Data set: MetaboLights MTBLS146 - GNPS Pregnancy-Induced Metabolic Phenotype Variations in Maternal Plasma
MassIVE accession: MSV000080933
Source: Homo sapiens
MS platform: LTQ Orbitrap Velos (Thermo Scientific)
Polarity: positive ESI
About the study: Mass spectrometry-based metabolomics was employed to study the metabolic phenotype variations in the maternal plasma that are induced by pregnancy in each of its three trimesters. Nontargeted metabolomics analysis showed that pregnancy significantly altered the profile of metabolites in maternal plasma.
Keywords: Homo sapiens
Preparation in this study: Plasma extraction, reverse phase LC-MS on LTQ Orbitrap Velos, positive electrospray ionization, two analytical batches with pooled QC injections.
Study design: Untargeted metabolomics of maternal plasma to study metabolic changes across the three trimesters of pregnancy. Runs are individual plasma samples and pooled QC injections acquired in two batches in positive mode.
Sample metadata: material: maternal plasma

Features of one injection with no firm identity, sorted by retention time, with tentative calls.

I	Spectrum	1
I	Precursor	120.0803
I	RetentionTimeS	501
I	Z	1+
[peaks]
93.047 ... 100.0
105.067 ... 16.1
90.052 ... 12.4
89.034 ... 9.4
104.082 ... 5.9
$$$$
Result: Tentative composition C8H10N+. A better scan would help confirm this. Much of the strong signal is not assigned to this ion.

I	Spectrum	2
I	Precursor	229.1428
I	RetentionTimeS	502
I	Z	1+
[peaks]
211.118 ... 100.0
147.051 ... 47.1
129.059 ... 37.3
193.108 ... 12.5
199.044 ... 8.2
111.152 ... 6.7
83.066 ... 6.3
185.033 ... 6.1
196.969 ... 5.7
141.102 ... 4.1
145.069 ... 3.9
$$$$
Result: Tentative composition C12H21O4+. A better scan would help confirm this. Much of the strong signal is not assigned to this ion.

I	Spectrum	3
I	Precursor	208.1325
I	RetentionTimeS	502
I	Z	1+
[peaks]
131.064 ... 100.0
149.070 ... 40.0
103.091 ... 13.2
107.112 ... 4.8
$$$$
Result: Tentative composition C12H18NO2+. A better scan would help confirm this. Much of the strong signal is not assigned to this ion.
